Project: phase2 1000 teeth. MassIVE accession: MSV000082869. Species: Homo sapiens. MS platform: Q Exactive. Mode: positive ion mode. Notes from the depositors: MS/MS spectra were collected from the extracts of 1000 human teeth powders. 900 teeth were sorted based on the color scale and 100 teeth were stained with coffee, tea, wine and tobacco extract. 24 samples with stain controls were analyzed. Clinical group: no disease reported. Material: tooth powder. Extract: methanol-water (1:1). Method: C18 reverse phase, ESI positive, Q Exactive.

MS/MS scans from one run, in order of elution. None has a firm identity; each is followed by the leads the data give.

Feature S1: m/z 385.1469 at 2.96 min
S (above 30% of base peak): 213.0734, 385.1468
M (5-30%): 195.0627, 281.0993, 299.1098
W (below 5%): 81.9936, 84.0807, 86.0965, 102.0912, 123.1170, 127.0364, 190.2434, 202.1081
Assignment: Fragments with one fitting formula: 102.0912 C5H12NO+, 86.0965 C5H12N+. No formula scored well. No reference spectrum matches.

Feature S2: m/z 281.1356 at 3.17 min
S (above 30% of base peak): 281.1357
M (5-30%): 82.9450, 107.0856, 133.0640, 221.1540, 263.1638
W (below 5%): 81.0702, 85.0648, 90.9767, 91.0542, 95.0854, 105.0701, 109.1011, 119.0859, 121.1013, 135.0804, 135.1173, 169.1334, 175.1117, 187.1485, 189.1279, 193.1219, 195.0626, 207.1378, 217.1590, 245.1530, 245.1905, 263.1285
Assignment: Fragments with one fitting formula: 169.1334 C9H17N2O+, 135.1173 C10H15+, 121.1013 C9H13+, 119.0859 C9H11+, 109.1011 C8H13+, 107.0856 C8H11+, 105.0701 C8H9+, 95.0854 C7H11+, 91.0542 C7H7+, 85.0648 C5H9O+, 81.0702 C6H9+. No formula scored well. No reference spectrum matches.

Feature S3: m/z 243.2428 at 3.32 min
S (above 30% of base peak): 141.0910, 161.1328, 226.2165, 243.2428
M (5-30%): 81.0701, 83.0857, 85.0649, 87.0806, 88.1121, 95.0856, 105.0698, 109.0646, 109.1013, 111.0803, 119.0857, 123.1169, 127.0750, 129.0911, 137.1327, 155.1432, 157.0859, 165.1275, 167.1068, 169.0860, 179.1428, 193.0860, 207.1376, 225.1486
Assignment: Best ion formula, uncertain: C14H31N2O+.
Annotated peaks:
  81.0701 C6H9+ loss of C8H22N2O
  83.0857 C6H11+ loss of C8H20N2O
  85.0649 C5H9O+ loss of C9H22N2
  87.0806 C5H11O+ loss of C9H20N2
  88.1121 C5H14N+ loss of C9H17NO
  95.0856 C7H11+ loss of C7H20N2O
  105.0698 C8H9+ loss of C6H22N2O
  109.0646 C7H9O+ loss of C7H22N2
  109.1013 C8H13+ loss of C6H18N2O
  111.0803 C7H11O+ loss of C7H20N2
  119.0857 C9H11+ loss of C5H20N2O
  123.1169 C9H15+ loss of C5H16N2O
  155.1432 C10H19O+ loss of C4H12N2
  226.2165 C14H28NO+ loss of NH3
  243.2428 precursor

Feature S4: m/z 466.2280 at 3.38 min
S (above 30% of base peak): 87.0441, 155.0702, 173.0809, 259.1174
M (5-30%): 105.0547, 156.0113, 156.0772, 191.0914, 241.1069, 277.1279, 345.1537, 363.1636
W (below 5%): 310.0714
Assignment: [M+NH4]+ of C20H32O11, probably CC(O)CC(=O)OC(C)CC(=O)OC(C)CC(=O)OC(C)CC(=O)OC(C)CC(=O)O.
Chance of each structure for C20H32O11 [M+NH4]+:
  CC(O)CC(=O)OC(C)CC(=O)OC(C)CC(=O)OC(C)CC(=O)OC(C)CC(=O)O: 73%
  not listed: 27%
Annotated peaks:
  87.0441 C4H7O2+
  105.0547 C4H9O3+
  155.0702 C8H11O3+
  173.0809 C8H13O4+
  191.0914 C8H15O5+
  241.1069 C12H17O5+
  259.1174 C12H19O6+
  277.1279 C12H21O7+ loss of C8H15NO4
  345.1537 C16H25O8+ loss of C4H11NO3
  363.1636 C16H27O9+ loss of C4H9NO2

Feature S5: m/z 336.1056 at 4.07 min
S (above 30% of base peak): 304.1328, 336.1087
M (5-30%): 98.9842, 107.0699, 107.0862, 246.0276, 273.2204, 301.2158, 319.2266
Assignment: Fragments with one fitting formula: 107.0862 C8H11+, 107.0699 C4H11O3+. No formula scored well. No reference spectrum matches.

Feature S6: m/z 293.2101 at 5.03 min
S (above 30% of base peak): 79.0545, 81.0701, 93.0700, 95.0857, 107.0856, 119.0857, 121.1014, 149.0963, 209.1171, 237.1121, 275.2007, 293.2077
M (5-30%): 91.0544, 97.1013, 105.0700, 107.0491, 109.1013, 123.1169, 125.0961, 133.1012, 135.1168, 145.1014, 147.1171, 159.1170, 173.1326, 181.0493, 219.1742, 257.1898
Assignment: Mass differences fit H2O to 275.2007, 2 H2O to 257.1898. Fragments with one fitting formula: 173.1326 C13H17+, 159.1170 C12H15+, 149.0963 C10H13O+, 147.1171 C11H15+, 145.1014 C11H13+, 135.1168 C10H15+, 133.1012 C10H13+, 125.0961 C8H13O+, 123.1169 C9H15+, 121.1014 C9H13+, 119.0857 C9H11+, 109.1013 C8H13+, 107.0856 C8H11+, 107.0491 C7H7O+, 105.0700 C8H9+, 97.1013 C7H13+, 95.0857 C7H11+, 93.0700 C7H9+, 91.0544 C7H7+, 81.0701 C6H9+, 79.0545 C6H7+. No formula scored well. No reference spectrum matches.

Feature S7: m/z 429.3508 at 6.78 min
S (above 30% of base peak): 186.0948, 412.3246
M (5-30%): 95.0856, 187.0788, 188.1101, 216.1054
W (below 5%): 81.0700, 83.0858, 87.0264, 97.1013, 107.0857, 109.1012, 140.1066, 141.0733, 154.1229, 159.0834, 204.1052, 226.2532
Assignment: Mass differences fit NH3 to 412.3246. Ranked ion formulas (unconfirmed): C24H49N2O2S+ (100% of fragment height). Top candidate: [M+H]+ of C24H48N2O2S. Under C24H49N2O2S+: fragments: 412.3246 C24H46NO2S+, 216.1054 C10H18NO2S+, 204.1052 C9H18NO2S+, 188.1101 C9H18NOS+, 187.0788 C9H15O2S+, 186.0948 C9H16NOS+, 154.1229 C9H16NO+, 109.1012 C8H13+, 95.0856 C7H11+. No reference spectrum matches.

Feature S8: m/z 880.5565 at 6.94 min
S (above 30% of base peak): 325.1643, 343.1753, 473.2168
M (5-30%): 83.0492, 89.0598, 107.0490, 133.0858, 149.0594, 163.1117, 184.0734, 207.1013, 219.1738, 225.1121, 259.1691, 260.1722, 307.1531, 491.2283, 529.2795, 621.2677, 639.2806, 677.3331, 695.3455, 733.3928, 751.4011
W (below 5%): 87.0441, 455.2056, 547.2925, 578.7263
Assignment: Fragments with one fitting formula: 163.1117 C11H15O+, 133.0858 C6H13O3+, 107.0490 C7H7O+, 89.0598 C4H9O2+, 83.0492 C5H7O+. No formula scored well. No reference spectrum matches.

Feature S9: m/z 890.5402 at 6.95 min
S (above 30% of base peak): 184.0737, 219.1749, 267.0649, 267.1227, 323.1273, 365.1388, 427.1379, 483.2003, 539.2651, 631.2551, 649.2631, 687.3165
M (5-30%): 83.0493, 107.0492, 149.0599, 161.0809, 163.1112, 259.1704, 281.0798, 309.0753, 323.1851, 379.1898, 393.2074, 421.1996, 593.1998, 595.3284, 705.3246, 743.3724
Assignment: Fragments with one fitting formula: 107.0492 C7H7O+, 83.0493 C5H7O+. No formula scored well. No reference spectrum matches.

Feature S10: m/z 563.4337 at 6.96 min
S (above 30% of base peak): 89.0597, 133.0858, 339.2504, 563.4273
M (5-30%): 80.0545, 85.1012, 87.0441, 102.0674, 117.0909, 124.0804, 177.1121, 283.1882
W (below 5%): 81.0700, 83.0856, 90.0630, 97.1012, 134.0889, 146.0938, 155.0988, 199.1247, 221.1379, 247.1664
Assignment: Fragments with one fitting formula: 133.0858 C6H13O3+, 117.0909 C6H13O2+, 89.0597 C4H9O2+, 87.0441 C4H7O2+, 85.1012 C6H13+. No formula scored well. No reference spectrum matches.

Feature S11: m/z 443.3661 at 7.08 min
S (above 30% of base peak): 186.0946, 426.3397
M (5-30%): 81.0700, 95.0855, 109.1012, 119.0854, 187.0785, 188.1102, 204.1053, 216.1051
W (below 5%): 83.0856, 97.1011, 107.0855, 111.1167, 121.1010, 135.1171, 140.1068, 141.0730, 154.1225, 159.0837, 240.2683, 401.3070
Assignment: Mass differences fit NH3 to 426.3397. Ranked ion formulas (unconfirmed): C25H51N2O2S+ (97% of fragment height). Top candidate: [M+H]+ of C25H50N2O2S. Under C25H51N2O2S+: main product ions: 426.3397 C25H48NO2S+, 216.1051 C10H18NO2S+, 204.1053 C9H18NO2S+, 188.1102 C9H18NOS+, 187.0785 C9H15O2S+, 186.0946 C9H16NOS+, 159.0837 C8H15OS+, 154.1225 C9H16NO+, 119.0854 C9H11+, 109.1012 C8H13+, 97.1011 C7H13+, 95.0855 C7H11+, 83.0856 C6H11+, 81.0700 C6H9+. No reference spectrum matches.

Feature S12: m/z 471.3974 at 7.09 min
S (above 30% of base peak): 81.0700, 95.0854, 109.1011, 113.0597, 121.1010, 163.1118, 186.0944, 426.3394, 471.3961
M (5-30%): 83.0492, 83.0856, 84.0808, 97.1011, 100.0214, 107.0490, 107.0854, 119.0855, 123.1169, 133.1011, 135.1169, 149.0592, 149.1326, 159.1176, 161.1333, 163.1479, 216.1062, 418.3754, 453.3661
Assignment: Mass differences fit C2H7N to 426.3394. Fragments with one fitting formula: 163.1479 C12H19+, 163.1118 C11H15O+, 149.1326 C11H17+, 135.1169 C10H15+, 133.1011 C10H13+, 123.1169 C9H15+, 121.1010 C9H13+, 119.0855 C9H11+, 113.0597 C6H9O2+, 109.1011 C8H13+, 107.0854 C8H11+, 107.0490 C7H7O+, 97.1011 C7H13+, 95.0854 C7H11+, 84.0808 C5H10N+, 83.0856 C6H11+, 83.0492 C5H7O+, 81.0700 C6H9+. Ranked ion formulas (unconfirmed): C27H55N2O2S+ (97% of fragment height). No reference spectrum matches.

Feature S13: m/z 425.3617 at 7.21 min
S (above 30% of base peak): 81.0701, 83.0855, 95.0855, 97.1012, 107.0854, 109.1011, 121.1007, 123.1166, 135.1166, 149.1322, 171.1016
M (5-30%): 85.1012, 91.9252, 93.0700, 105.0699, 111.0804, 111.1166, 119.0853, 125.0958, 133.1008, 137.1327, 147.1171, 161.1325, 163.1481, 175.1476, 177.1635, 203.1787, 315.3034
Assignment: Likely formula C24H50O4 ([M+Na]+, ion C24H50NaO4+).
Annotated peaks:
  81.0701 C6H9+
  83.0855 C6H11+
  85.1012 C6H13+
  93.0700 C7H9+
  95.0855 C7H11+
  97.1012 C7H13+
  105.0699 C8H9+
  107.0854 C8H11+
  109.1011 C8H13+
  111.0804 C7H11O+
  111.1166 C8H15+
  119.0853 C9H11+
  121.1007 C9H13+
  123.1166 C9H15+
  125.0958 C8H13O+
  133.1008 C10H13+
  135.1166 C10H15+
  137.1327 C10H17+
  147.1171 C11H15+
  149.1322 C11H17+
  161.1325 C12H17+
  163.1481 C12H19+
  175.1476 C13H19+
  177.1635 C13H21+
  203.1787 C15H23+
